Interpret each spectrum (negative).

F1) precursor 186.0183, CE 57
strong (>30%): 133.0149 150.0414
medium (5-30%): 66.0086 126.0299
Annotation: Neutral losses: HCl to 150.0414. [M+Cl]- of C5H5N5O, probably guanine, Nc1nc(O)c2[nH]cnc2n1. Estimated probability 0.86. RT = 2.2 min.
Structure candidates for C5H5N5O [M+Cl]-, most likely first: guanine, Nc1nc(O)c2[nH]cnc2n1 86%; other 14%

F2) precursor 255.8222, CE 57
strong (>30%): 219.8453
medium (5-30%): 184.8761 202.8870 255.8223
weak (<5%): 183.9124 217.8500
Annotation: Reads as inorganic or metal-containing ion. Estimated probability 0.80. RT = 2.2 min

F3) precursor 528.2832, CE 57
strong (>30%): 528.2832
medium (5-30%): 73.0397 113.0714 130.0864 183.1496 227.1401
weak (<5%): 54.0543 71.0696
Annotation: [M-H]- of C27H39N5O6; a weak lead is CCC(C)C(NC(=O)C1CCCN1C(=O)C(Cc1ccccc1)NC(=O)C1CCCN1C(=O)CN)C(=O)O or something close to it. Class: Polypeptides. This scan alone may not settle the call. Estimated probability 0.52. RT = 2.2 min.
Structure candidates for C27H39N5O6 [M-H]-, most likely first: CC(C)CC(NC(=O)C1CCCN1C(=O)C(Cc1ccccc1)NC(=O)C1CCCN1C(=O)CN)C(=O)O 15%; CCC(C)C(NC(=O)C1CCCN1C(=O)C(Cc1ccccc1)NC(=O)C1CCCN1C(=O)CN)C(=O)O 8%; other 77%

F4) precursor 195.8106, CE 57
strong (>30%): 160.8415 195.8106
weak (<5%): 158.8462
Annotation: Reads as inorganic or metal-containing ion. This scan alone may not settle the call. Estimated probability 0.78. RT = 2.2 min

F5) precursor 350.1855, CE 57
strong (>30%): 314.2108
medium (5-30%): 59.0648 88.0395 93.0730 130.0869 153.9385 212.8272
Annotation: C15H29ClN3O4-; most likely C15H29N3O4 as [M+Cl]-. No structure assigned. RT = 2.2 min

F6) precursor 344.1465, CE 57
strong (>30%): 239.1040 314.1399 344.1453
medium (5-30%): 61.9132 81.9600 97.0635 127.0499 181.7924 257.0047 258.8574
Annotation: Ion formula C14H22N3O7-; adduct and structure open. Another ion of the same compound would help confirm this. RT = 2.2 min

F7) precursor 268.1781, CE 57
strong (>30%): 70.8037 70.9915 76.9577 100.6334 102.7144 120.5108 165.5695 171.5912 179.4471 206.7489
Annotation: Best ion formula, uncertain: C12H22N5O2-. This scan alone may not settle the call. Some main peaks are unassigned, so the spectrum may be mixed. RT = 2.2 min

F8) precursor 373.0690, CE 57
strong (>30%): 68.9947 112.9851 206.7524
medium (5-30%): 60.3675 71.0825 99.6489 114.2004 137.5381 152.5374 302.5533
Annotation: Ion formula C12H16F3N2O6S-; adduct and structure open. Another ion of the same compound would help confirm this. Some main peaks are unassigned, so the spectrum may be mixed. RT = 2.1 min

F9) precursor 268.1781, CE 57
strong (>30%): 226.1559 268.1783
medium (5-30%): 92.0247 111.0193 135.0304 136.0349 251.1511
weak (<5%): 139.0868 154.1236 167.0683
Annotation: Neutral losses: NH3 to 251.1511. C12H22N5O2-; most likely C12H23N5O2 as [M-H]-. No structure assigned. Estimated probability 0.74. RT = 2.1 min.
Structure candidates for C12H23N5O2 [M-H]-, most likely first: cyclo(L-Leu-Arg), CC(C)CC1NC(=O)C(CCCNC(=N)N)NC1=O 31%; CCC(C)C1NC(=O)C(CCCNC(=N)N)NC1=O (in silico) 4%; other 65%

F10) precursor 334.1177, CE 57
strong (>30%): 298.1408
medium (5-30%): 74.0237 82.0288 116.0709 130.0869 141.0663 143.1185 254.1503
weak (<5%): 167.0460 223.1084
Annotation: Neutral losses: HCl to 298.1408. C13H21ClN3O5-; most likely C13H21N3O5 as [M+Cl]-. No structure assigned. Estimated probability 0.78. RT = 2.2 min.
Structure candidates for C13H21N3O5 [M+Cl]-, most likely first: CC(C)CC(NC(=O)C1CCC(=O)N1)C(=O)NCC(=O)O (in silico) 14%; CCC(C)C(NC(=O)C1CCC(=O)N1)C(=O)NCC(=O)O (in silico) 5%; other 81%

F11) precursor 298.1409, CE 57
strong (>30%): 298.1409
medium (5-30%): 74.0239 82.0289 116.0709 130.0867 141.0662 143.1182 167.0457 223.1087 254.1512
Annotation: Neutral losses: CO2 to 254.1512, C2H5NO2 to 223.1087. C13H20N3O5-; most likely C13H21N3O5 as [M-H]-. No structure assigned. Estimated probability 0.89. RT = 2.2 min

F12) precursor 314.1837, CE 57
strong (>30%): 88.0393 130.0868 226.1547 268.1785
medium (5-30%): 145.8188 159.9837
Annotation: Neutral losses: CH2O2 to 268.1785. Best ion formula, uncertain: C13H24N5O4-. Another ion of the same compound would help confirm this. Estimated probability 0.81. RT = 2.1 min

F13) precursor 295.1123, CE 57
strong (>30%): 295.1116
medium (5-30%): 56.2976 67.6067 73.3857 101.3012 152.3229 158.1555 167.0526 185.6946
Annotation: Best ion formula, uncertain: C14H19N2O3S-. This scan alone may not settle the call. RT = 2.2 min

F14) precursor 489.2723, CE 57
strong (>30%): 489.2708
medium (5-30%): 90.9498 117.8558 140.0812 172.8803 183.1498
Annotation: Best ion formula, uncertain: C25H37N4O6-. This scan alone may not settle the call. RT = 2.1 min

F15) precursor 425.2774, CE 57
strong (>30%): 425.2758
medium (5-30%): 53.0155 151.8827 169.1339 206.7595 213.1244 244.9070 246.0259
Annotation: C21H37N4O5-; most likely C21H38N4O5 as [M-H]-. No structure assigned. This scan alone may not settle the call. Estimated probability 0.78. RT = 2.1 min.
Structure candidates for C21H38N4O5 [M-H]-, most likely first: CC(C)CC(NC(=O)C(N)C(C)C)C(=O)N1CCCC1C(=O)NC(C(=O)O)C(C)C 8%; CCC(C)C(NC(=O)C(N)C(C)C)C(=O)N1CCCC1C(=O)NC(C(=O)O)C(C)C (in silico) 3%; CC(C)CC(N)C(=O)NC(C(=O)N1CCCC1C(=O)NC(C(=O)O)C(C)C)C(C)C (in silico) 3%; other 86%

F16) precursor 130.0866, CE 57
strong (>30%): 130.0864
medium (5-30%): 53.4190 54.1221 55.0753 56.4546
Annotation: Best ion formula, uncertain: C6H12NO2-. This scan alone may not settle the call. RT = 2.2 min

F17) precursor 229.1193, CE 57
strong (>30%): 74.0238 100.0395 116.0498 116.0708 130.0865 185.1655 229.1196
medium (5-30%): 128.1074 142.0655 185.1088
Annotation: C10H17N2O4-; most likely C10H18N2O4 as [M-H]-. No structure assigned. Class: Carboxylic acids and derivatives. Estimated probability 0.89. The spectrum may be mixed. RT = 2.2 min

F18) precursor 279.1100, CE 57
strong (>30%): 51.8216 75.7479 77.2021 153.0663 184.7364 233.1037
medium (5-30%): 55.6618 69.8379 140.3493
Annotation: Neutral losses: CH2O2 to 233.1037. Best ion formula, uncertain: C12H15N4O4-. Some main peaks are unassigned, so the spectrum may be mixed. RT = 2.1 min

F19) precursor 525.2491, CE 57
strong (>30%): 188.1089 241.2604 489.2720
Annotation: Neutral losses: HCl to 489.2720. C25H38ClN4O6-; most likely C25H38N4O6 as [M+Cl]-. No structure assigned. Another ion of the same compound would help confirm this. Estimated probability 0.74. RT = 2.2 min

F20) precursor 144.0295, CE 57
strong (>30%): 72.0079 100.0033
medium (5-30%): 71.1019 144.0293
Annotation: C5H6NO4-; most likely C5H7NO4 as [M-H]-. No structure assigned. Estimated probability 0.79. RT = 2.1 min

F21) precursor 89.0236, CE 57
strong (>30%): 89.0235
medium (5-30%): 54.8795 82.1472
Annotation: Ion formula C3H5O3-; adduct and structure open. This scan alone may not settle the call. RT = 2.2 min

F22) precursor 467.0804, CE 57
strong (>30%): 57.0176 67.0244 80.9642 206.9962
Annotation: Reads as inorganic or metal-containing ion. This scan alone may not settle the call. Estimated probability 0.78. RT = 2.1 min

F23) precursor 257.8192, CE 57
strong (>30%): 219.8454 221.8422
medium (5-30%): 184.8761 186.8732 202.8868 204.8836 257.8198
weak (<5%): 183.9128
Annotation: Reads as inorganic or metal-containing ion. Estimated probability 0.80. RT = 2.2 min

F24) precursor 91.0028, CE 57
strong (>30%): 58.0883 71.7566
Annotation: Reads as inorganic or metal-containing ion. This scan alone may not settle the call. Estimated probability 0.78. RT = 2.2 min

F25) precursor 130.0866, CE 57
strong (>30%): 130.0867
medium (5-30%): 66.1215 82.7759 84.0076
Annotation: Best ion formula, uncertain: C6H12NO2-. Possibly formed in the source. RT = 2.1 min

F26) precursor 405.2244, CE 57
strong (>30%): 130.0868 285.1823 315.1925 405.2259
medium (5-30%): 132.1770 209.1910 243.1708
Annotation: Neutral losses: C6H10O5 to 243.1708. C18H33N2O8-; most likely C18H34N2O8 as [M-H]-. No structure assigned. Estimated probability 0.81. RT = 2.1 min

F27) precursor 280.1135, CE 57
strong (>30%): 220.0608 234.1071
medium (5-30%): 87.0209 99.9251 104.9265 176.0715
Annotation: Neutral losses: CH2O2 to 234.1071. Ion formula C12H15N4O4-; adduct and structure open. The selected precursor is its M+1 isotope peak. RT = 2.2 min

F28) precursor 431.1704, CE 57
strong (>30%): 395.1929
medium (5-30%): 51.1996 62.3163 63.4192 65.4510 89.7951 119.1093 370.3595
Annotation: Neutral losses: HCl to 395.1929. Ion formula C18H28ClN4O6-; adduct and structure open. Another ion of the same compound would help confirm this. Some main peaks are unassigned, so the spectrum may be mixed. RT = 2.2 min

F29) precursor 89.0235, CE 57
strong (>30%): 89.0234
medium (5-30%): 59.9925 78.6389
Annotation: Best ion formula, uncertain: C3H5O3-. Possibly formed in the source. RT = 2.1 min

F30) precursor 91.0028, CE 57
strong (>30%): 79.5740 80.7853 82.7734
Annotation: Reads as inorganic or metal-containing ion. This scan alone may not settle the call. Estimated probability 0.78. RT = 2.1 min

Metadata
Acquired on: Thermo Q Exactive HF hybrid Orbitrap
Sample metadata: treatment: Buspironehydrochloride; dose: 20 µM; material: bacterial growth medium; medium: Brain Heart Infusion; run type: medium control; sample source: bacterial growth media
Data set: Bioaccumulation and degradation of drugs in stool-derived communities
